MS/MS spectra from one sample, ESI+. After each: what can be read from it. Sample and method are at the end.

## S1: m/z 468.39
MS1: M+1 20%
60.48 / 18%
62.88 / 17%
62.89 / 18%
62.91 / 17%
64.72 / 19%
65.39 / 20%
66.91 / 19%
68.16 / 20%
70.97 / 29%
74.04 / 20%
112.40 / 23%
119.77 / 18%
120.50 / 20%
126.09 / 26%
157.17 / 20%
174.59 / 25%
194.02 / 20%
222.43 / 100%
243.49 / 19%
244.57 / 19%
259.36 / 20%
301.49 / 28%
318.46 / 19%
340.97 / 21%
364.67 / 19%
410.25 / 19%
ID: The ion is C24H54NO7+. A better scan would help confirm this. Elutes at 676 s. Energy setting: 30.

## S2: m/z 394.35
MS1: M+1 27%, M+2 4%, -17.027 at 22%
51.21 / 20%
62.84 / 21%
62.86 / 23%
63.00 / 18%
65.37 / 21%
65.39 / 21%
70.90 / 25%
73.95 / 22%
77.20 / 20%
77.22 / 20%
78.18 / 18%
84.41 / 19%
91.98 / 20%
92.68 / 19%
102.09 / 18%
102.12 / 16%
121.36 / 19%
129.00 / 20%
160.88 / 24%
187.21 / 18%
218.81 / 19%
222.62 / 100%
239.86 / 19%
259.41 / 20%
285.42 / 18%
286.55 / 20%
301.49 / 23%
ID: The ion is C21H48NO5+. A better scan would help confirm this. Elutes at 677 s. Energy setting: 30.

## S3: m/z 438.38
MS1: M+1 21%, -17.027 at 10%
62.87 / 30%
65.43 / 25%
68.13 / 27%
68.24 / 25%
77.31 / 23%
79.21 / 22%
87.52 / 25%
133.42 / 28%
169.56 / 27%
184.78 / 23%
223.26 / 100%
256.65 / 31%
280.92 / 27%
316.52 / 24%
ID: The ion is C23H52NO6+. A better scan would help confirm this. Elutes at 679 s. Energy setting: 30.

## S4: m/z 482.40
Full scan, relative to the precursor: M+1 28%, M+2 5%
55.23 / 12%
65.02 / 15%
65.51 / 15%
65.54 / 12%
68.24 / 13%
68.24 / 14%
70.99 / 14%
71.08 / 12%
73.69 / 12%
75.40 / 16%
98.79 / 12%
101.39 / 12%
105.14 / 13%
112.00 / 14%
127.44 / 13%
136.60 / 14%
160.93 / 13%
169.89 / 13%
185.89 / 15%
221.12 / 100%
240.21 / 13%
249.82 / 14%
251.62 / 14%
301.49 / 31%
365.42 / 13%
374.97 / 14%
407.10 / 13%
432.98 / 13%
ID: The ion is C25H56NO7+. A better scan would help confirm this. Elutes at 679 s. Energy setting: 30.

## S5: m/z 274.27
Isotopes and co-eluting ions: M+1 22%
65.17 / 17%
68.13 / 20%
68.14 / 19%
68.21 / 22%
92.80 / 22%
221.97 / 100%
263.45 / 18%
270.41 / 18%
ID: The ion is C16H36NO2+. A better scan would help confirm this. Elutes at 681 s. Energy setting: 30.

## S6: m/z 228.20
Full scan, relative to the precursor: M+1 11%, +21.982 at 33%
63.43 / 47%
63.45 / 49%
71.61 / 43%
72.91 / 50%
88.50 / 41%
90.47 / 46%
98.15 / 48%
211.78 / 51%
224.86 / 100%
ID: The ion is C13H26NO2+. A better scan would help confirm this. Elutes at 681 s. Energy setting: 30.

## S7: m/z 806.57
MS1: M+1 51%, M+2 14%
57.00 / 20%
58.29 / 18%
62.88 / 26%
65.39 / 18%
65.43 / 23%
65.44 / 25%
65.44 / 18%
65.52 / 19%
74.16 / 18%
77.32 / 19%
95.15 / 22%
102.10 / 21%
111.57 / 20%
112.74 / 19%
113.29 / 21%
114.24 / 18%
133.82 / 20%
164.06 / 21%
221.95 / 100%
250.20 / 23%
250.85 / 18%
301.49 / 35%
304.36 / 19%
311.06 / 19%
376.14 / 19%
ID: The ion is C46H81NO8P+. A better scan would help confirm this. Elutes at 682 s. Energy setting: 30.

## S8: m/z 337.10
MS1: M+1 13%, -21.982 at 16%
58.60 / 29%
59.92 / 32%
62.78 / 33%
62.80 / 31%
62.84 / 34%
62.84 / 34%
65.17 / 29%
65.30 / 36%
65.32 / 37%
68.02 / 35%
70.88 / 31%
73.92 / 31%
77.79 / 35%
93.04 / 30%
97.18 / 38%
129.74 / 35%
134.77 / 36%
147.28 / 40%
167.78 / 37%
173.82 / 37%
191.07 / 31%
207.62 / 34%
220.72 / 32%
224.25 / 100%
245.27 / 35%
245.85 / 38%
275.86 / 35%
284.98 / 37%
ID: The ion is C18H18NaO5+. Another ion of the same compound would help confirm this. Elutes at 684 s. Energy setting: 30.

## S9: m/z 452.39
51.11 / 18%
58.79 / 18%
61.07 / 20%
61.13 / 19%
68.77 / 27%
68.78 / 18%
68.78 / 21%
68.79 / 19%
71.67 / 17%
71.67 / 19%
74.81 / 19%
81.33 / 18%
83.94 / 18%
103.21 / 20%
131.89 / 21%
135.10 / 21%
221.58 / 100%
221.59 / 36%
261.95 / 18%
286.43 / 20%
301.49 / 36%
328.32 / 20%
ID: The ion is C24H54NO6+. A better scan would help confirm this. The spectrum may be mixed. Elutes at 686 s. Energy setting: 30.

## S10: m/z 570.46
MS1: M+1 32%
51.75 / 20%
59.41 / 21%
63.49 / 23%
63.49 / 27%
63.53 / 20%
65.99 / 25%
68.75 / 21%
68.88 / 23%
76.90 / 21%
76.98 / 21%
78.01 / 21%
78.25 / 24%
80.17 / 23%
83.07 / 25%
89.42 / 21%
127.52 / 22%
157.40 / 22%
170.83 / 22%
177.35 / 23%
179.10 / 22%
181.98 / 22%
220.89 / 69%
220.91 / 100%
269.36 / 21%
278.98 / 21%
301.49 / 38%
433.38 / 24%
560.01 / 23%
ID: The ion is C29H64NO9+. A better scan would help confirm this. Elutes at 691 s. Energy setting: 30.

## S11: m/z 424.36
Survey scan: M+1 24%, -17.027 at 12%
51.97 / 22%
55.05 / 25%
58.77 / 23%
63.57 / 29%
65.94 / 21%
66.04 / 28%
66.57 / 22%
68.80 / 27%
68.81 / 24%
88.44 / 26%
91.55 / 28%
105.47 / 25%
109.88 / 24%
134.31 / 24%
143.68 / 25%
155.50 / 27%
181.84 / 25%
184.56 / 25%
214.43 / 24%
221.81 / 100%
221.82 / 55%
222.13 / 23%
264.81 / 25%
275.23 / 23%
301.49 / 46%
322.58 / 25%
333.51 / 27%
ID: The ion is C22H50NO6+. A better scan would help confirm this. Elutes at 695 s. Energy setting: 30.

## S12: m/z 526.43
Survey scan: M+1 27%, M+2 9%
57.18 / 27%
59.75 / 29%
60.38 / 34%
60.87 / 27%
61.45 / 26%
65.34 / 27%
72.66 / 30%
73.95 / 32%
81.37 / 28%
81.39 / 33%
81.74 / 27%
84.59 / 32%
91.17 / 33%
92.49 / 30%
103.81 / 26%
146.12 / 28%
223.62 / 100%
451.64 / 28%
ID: The ion is C27H60NO8+. A better scan would help confirm this. Elutes at 707 s. Energy setting: 30.

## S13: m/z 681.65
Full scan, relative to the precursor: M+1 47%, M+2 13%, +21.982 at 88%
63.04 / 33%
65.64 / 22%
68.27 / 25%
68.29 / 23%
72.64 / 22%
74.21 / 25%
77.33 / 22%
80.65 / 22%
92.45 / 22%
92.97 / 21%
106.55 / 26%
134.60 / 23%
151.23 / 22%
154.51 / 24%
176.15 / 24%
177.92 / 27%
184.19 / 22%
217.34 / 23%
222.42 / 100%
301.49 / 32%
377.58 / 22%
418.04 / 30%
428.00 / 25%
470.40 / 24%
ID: The ion is C42H85N2O4+. A better scan would help confirm this. Elutes at 712 s. Energy setting: 30.

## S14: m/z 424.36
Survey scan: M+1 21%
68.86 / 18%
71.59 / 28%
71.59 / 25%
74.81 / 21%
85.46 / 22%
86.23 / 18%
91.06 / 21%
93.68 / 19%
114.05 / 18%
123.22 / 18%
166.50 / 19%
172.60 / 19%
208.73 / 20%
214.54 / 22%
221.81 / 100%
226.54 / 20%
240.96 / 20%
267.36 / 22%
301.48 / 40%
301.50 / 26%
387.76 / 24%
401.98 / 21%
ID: The ion is C22H50NO6+. A better scan would help confirm this. Elutes at 717 s. Energy setting: 30.

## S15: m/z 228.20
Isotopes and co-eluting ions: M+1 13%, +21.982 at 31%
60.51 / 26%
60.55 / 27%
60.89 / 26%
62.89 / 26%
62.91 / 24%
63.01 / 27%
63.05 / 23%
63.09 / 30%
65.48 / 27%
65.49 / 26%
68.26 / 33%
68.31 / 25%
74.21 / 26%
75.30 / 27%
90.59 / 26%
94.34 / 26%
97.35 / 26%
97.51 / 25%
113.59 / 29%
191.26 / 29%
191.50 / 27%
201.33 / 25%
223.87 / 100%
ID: The ion is C13H26NO2+. A better scan would help confirm this. Elutes at 721 s. Energy setting: 30.

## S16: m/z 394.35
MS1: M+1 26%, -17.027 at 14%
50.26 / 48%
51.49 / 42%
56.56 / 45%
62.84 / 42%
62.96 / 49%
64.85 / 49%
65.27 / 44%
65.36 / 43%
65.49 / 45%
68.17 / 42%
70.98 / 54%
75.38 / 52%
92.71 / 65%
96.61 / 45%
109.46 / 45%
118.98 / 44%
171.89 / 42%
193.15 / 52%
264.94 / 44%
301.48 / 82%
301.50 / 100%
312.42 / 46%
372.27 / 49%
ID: The ion is C21H48NO5+. A better scan would help confirm this. Elutes at 722 s. Energy setting: 30.

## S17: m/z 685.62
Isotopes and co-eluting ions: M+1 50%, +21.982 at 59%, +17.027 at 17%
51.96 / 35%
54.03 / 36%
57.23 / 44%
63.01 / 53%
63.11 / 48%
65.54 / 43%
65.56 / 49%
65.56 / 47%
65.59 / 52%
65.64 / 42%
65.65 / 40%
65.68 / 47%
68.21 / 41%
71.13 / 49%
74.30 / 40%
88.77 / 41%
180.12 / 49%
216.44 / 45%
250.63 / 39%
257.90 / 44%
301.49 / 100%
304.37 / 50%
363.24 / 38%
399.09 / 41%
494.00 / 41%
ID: Reads as siloxane background ion. A better scan would help confirm this. Estimated probability 0.93. Elutes at 723 s. Energy setting: 30.

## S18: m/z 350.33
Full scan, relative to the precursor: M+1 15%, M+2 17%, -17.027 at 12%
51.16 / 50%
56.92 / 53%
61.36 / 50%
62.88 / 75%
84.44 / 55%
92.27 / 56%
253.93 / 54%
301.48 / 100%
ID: The ion is C19H44NO4+. A better scan would help confirm this. Elutes at 727 s. Energy setting: 30.

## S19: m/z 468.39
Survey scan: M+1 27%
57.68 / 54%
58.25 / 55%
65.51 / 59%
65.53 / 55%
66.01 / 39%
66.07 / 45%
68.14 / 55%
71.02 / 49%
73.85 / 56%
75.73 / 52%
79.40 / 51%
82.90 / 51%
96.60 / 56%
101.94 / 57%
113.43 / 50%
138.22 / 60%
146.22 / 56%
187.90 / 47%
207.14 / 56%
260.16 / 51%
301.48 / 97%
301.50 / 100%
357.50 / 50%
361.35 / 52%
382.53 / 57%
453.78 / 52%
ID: The ion is C24H54NO7+. A better scan would help confirm this. Elutes at 728 s. Energy setting: 30.

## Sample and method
MS platform: Thermo Q Exactive HF-X Orbitrap
Run type: pooled QC
Method: reversed phase C30, polarity switching
Run details: sec fraction: QC Pool; chromatography: Reversed phase; Thermo Accucore C30 (150 x 2.1 mm, 2.6 µm); material: Blood (plasma); sample source: Plasma VLDL Fraction
Dataset: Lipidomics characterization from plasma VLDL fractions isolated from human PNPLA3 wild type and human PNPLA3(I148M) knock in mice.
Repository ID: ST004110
